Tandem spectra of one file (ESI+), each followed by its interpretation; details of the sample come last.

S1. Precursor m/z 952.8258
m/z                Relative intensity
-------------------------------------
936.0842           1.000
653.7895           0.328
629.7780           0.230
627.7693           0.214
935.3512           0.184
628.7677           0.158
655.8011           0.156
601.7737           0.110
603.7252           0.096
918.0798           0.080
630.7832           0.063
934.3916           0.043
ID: Best ion formula, uncertain: C61H110NO6+. A better scan would help confirm this. It comes off at 71.2 min.

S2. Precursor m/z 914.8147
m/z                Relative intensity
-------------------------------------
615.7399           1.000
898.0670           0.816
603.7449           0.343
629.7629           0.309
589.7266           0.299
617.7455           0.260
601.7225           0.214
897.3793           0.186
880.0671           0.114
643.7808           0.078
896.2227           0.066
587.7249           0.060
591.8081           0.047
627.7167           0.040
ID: Best ion formula, uncertain: C58H108NO6+. It comes off at 71.3 min.

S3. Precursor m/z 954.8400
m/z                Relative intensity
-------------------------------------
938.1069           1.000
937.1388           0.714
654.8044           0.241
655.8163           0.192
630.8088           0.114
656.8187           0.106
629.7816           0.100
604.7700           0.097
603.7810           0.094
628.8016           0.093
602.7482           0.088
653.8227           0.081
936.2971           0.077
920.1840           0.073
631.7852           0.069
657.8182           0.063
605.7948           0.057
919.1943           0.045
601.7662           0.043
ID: Best ion formula, uncertain: C61H112NO6+. A better scan would help confirm this. Much of the strong signal is not assigned to this ion. It comes off at 71.3 min.

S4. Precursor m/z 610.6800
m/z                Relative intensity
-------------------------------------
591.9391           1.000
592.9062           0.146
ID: Reads as inorganic or metal-containing ion. A better scan would help confirm this. (p = 0.67). It comes off at 71.4 min.

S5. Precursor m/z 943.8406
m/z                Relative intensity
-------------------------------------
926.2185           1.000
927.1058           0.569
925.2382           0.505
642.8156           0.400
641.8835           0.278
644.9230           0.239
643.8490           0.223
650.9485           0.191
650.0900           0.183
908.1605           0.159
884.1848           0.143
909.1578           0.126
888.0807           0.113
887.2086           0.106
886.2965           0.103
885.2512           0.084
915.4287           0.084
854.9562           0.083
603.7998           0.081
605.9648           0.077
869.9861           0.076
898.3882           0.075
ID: Best ion formula, uncertain: C59H111N2O6+. Another ion of the same compound would help confirm this. Much of the strong signal is not assigned to this ion. It comes off at 71.5 min.

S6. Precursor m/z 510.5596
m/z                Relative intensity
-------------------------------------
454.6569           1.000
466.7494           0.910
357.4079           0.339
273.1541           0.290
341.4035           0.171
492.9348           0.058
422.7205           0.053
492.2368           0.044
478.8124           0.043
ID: The ion is C34H72NO+. A better scan would help confirm this. It comes off at 71.5 min.

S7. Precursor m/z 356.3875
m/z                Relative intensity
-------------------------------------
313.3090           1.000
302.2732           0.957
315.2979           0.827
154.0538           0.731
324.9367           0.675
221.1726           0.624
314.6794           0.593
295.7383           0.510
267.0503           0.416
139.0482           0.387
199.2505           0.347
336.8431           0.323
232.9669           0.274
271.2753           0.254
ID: Best ion formula, uncertain: C23H50NO+. A better scan would help confirm this. Much of the strong signal is not assigned to this ion. It comes off at 71.6 min.

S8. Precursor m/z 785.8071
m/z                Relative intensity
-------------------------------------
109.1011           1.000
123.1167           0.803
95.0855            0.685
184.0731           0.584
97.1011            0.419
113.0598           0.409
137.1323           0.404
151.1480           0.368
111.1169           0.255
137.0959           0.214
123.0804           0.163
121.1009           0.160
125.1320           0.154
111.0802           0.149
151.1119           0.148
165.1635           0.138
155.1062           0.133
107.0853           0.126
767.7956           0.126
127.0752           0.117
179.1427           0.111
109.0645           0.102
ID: Precursor loses H2O to 767.7956. Small ions: 165.1635 C12H21+, 151.1480 C11H19+, 137.1323 C10H17+, 125.1320 C9H17+, 123.1167 C9H15+, 121.1009 C9H13+, 111.1169 C8H15+, 109.1011 C8H13+, 107.0853 C8H11+, 97.1011 C7H13+, 95.0855 C7H11+. It comes off at 71.6 min.

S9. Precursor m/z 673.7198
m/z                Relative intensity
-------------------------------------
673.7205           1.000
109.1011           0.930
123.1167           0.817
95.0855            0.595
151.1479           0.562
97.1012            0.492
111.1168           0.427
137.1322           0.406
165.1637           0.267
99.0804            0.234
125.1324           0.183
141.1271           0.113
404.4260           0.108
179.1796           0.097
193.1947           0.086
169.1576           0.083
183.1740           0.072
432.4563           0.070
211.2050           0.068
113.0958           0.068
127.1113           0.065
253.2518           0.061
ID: Ranked ion formulas (unconfirmed): C47H93O+ (score 0.50, explains 94%). If right, neutral C47H92O, [M+H]+. If C47H93O+: fragment formulas: 253.2518 C17H33O+, 211.2050 C14H27O+, 193.1947 C14H25+, 183.1740 C12H23O+, 179.1796 C13H23+, 169.1576 C11H21O+, 165.1637 C12H21+, 151.1479 C11H19+, 141.1271 C9H17O+, 137.1322 C10H17+, 127.1113 C8H15O+, 125.1324 C9H17+, 123.1167 C9H15+, 113.0958 C7H13O+, 111.1168 C8H15+, 109.1011 C8H13+, 99.0804 C6H11O+, 97.1012 C7H13+, 95.0855 C7H11+. It comes off at 71.7 min.

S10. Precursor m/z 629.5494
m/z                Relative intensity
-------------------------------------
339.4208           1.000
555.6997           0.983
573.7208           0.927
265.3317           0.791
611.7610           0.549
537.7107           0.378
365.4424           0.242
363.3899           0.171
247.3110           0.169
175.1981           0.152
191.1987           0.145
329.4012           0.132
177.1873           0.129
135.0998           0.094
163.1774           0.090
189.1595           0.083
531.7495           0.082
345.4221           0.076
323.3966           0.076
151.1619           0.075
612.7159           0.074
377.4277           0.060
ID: The ion is C41H73O4+. A better scan would help confirm this. Much of the strong signal is not assigned to this ion. It comes off at 71.7 min.

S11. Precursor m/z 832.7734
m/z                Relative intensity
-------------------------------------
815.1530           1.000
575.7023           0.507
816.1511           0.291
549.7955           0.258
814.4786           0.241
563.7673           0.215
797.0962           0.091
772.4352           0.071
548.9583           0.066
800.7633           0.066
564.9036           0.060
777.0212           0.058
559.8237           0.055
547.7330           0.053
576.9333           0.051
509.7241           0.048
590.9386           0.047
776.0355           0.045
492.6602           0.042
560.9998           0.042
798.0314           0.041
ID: Best ion formula, uncertain: C53H102NO5+. A better scan would help confirm this. It comes off at 71.7 min.

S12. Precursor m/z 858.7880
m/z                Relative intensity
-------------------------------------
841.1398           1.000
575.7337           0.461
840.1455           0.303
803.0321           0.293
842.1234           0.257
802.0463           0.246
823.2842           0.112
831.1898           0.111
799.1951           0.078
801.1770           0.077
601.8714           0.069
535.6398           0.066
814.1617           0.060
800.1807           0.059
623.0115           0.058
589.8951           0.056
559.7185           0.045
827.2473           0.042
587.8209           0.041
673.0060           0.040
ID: Best ion formula, uncertain: C55H104NO5+. A better scan would help confirm this. It comes off at 71.7 min.

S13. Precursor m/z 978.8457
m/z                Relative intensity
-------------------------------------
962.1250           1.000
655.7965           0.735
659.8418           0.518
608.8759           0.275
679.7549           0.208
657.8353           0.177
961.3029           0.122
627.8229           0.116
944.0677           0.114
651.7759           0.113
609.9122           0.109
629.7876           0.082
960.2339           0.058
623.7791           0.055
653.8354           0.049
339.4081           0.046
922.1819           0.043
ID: Best ion formula, uncertain: C63H112NO6+. It comes off at 71.7 min.

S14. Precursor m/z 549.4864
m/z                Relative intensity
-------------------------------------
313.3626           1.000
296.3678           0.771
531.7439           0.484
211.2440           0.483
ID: The ion is C35H65O4+. A better scan would help confirm this. It comes off at 71.8 min.

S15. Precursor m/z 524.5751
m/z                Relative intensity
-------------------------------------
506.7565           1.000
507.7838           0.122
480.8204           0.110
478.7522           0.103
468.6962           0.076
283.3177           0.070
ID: Best ion formula, uncertain: C35H74NO+. It comes off at 71.8 min.

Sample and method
Organism or sample type: Homo sapiens
Instrument: LTQ Orbitrap Velos
Study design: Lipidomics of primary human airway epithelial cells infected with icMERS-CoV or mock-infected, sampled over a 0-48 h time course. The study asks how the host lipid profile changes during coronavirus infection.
Run details: treatment: mock infection; material: primary human airway epithelial cells; method: lipidomics LC-MS/MS positive mode, HSS T3 column, LTQ Orbitrap Velos; time: 24 h
Title: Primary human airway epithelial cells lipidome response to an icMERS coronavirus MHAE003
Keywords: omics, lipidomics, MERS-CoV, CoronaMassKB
